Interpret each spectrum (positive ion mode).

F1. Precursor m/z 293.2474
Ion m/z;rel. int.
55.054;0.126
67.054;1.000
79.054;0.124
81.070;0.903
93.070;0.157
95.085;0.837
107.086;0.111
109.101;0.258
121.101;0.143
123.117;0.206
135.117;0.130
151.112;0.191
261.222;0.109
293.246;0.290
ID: A weak lead: FA 18:3 methyl ester, C19H32O2, [M+H]+. This scan alone may not settle the call. RT 8.2 min.
Assigned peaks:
  293.246: C19H33O2+ (precursor)
  261.222: C18H29O+ (loss of CH4O)
  151.112: C10H15O+ (loss of C9H18O)
  135.117: C10H15+ (loss of C9H18O2)
  123.117: C9H15+ (loss of C10H18O2)
  121.101: C9H13+ (loss of C10H20O2)
  109.101: C8H13+ (loss of C11H20O2)
  107.086: C8H11+ (loss of C11H22O2)
  95.085: C7H11+ (loss of C12H22O2)
  93.070: C7H9+
  81.070: C6H9+
  79.054: C6H7+
  67.054: C5H7+
  55.054: C4H7+

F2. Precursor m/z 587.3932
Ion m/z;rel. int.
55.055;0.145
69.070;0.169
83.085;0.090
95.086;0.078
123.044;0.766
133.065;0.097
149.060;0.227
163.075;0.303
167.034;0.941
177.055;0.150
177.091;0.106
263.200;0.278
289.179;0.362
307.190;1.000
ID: Tentatively Integracin B, CCCC(O)CCCCCCCc1cc(O)cc(O)c1C(=O)OC(CCC)CCCCCCCc1cc(O)cc(O)c1 or a related isomer (C35H54O7, [M+H]+). Class: Benzene and substituted derivatives. RT 8.2 min.
Candidates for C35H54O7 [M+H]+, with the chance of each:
  Integracin B, CCCC(O)CCCCCCCc1cc(O)cc(O)c1C(=O)OC(CCC)CCCCCCCc1cc(O)cc(O)c1 (0.60)
  not listed (0.40)
Assigned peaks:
  307.190: C18H27O4+
  289.179: C18H25O3+
  263.200: C17H27O2+
  177.091: C11H13O2+
  177.055: C10H9O3+
  167.034: C8H7O4+
  163.075: C10H11O2+
  149.060: C9H9O2+
  133.065: C9H9O+
  123.044: C7H7O2+
  95.086: C7H11+
  83.085: C6H11+
  69.070: C5H9+
  55.055: C4H7+

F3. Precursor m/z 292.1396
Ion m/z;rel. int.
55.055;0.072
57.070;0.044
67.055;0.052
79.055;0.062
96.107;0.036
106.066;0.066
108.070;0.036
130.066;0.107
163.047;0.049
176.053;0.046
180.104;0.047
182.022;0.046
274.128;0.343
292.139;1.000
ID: Mass differences fit H2O to 274.128. Tentative formulas, best first: C16H22NO2S+, score 0.65. If right, neutral C16H21NO2S, [M+H]+. Under C16H22NO2S+: fragments: 274.128 C16H20NOS+, 180.104 C10H14NO2+, 176.053 C10H10NS+, 130.066 C9H8N+, 106.066 C7H8N+, 79.055 C6H7+, 67.055 C5H7+, 57.070 C4H9+, 55.055 C4H7+. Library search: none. RT 6.9 min.

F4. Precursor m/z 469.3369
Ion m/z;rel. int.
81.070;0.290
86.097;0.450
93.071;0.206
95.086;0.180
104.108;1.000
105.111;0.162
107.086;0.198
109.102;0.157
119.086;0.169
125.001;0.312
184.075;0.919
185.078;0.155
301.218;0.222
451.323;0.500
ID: Mass differences fit H2O to 451.323. Fragments with one fitting formula: 104.108 C5H14NO+, 86.097 C5H12N+. Often a marker: 104.108 (choline); isomers are possible. Formula: undetermined. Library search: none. RT 7.0 min.

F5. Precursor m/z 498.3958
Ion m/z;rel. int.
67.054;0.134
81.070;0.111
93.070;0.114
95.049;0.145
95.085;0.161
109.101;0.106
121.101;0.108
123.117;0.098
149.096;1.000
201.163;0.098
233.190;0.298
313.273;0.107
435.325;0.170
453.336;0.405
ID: Mass differences fit C2H7N to 453.336. Tentative formulas, best first: C32H52NO3+, score 0.53. Under C32H52NO3+: fragments: 453.336 C30H45O3+, 435.325 C30H43O2+, 313.273 C19H37O3+, 233.190 C16H25O+, 201.163 C15H21+, 149.096 C10H13O+, 123.117 C9H15+, 121.101 C9H13+, 109.101 C8H13+, 95.085 C7H11+, 95.049 C6H7O+, 93.070 C7H9+, 81.070 C6H9+, 67.054 C5H7+. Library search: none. RT 8.1 min.

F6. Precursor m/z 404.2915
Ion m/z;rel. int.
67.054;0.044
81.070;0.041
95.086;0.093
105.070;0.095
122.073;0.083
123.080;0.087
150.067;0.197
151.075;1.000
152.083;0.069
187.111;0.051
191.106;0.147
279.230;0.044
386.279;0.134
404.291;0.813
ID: Mass differences fit H2O to 386.279. Tentative formulas, best first: C23H38N3O3+, score 0.52. If right, neutral C23H37N3O3, [M+H]+. Under C23H38N3O3+: peaks explained: 386.279 C23H36N3O2+, 152.083 C7H10N3O+, 150.067 C7H8N3O+, 123.080 C8H11O+, 122.073 C6H8N3+, 105.070 C8H9+, 95.086 C7H11+, 81.070 C6H9+, 67.054 C5H7+. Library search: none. RT 8.3 min.

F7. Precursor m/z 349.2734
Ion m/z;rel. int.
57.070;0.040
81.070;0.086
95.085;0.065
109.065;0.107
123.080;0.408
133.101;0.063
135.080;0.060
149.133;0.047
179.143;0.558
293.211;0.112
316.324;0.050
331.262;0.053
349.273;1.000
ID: Ion formula probably C22H37O3+. RT 8.0 min.
Candidates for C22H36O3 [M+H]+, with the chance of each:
  CCCC=Cc1oc(CCCCCCCCCCC(=O)O)c(C)c1C (0.09)
  12,15-Epoxy-13,14-dimethyleicosa-10,12,14-trienoic acid, CCCCCc1oc(C=CCCCCCCCCC(=O)O)c(C)c1C (0.07)
  not listed (0.84)
Assigned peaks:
  349.273: C22H37O3+ (precursor)
  331.262: C22H35O2+ (loss of H2O)
  293.211: C18H29O3+ (loss of C4H8)
  179.143: C12H19O+ (loss of C10H18O2)
  149.133: C11H17+
  135.080: C9H11O+
  133.101: C10H13+
  123.080: C8H11O+
  109.065: C7H9O+
  95.085: C7H11+
  81.070: C6H9+
  57.070: C4H9+

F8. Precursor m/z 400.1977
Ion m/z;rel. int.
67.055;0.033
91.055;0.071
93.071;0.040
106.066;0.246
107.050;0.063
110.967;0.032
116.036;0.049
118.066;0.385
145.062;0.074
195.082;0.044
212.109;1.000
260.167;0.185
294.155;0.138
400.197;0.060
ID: Tentative formulas, best first: C19H30NO8+, score 0.38. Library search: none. RT 7.4 min.

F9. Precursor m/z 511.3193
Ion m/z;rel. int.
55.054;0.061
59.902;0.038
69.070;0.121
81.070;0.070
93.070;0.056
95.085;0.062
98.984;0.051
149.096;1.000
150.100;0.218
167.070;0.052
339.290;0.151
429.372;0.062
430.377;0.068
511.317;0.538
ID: Fragments with one fitting formula: 69.070 C5H9+, 55.054 C4H7+. Tentative formulas, best first: C30H43N2O5+, score 0.15. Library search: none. RT 8.3 min.

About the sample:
Organism or sample type: Mus musculus
MS platform: Q Exactive
Dataset: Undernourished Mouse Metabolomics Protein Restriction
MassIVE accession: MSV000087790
